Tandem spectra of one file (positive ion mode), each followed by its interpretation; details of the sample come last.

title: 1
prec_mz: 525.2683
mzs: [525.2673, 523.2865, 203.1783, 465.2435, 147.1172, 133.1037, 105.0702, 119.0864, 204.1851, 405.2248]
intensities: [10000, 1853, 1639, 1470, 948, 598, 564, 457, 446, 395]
annotation: ["C25H42NaO10+ precursor", null, null, null, "C11H15+", null, "C8H9+", "C9H11+", null, "C21H34NaO6+"]
Ion C25H42NaO10+, likely [M+Na]+ of C25H42O10; structure open. This ion alone may not settle the call. tR 274 s.

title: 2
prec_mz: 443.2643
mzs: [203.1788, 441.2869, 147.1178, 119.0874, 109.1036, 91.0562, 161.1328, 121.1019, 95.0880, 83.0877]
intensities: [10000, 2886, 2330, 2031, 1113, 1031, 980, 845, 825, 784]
Best ion formula, uncertain: C23H39O8+. tR 276 s.

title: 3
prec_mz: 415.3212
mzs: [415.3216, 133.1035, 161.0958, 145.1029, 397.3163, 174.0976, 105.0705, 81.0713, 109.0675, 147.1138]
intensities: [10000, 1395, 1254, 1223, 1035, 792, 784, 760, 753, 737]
Best ion formula, uncertain: C27H43O3+. tR 274 s.

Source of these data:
Organism or sample type: Homo sapiens
MS platform: maXis
Preparation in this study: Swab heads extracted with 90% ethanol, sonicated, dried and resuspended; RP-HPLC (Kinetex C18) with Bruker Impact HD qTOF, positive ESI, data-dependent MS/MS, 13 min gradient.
Study design: Fecal swab extracts from citizen-science participants were profiled by untargeted LC-MS/MS. The design compares people who reported no antibiotic use in the past year with those who used antibiotics recently.
Method: RP C18 LC-MS/MS positive, maXis qTOF
Extract: 90% ethanol
Material: feces (swab extract)
Dataset: AMG 500 antibiotics 09222016
Tags: Fecal, American Gut, antibiotic
